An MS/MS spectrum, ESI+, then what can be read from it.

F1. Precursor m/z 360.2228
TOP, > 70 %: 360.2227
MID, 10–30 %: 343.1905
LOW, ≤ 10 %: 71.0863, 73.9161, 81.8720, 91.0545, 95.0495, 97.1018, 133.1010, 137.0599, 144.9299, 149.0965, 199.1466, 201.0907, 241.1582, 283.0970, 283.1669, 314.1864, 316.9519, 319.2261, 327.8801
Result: Fragments with one fitting formula: 149.0965 C10H13O+, 137.0599 C8H9O2+, 133.1010 C10H13+, 97.1018 C7H13+, 95.0495 C6H7O+, 91.0545 C7H7+. Possible markers: 91.0545 (benzyl or tropylium). Formula: undetermined. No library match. Retention time: 5.3 min.

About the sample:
Mass spectrometer: Q Exactive
This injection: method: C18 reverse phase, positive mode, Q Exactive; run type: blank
Title: ONR Primary - Stool and Plasma
Keywords: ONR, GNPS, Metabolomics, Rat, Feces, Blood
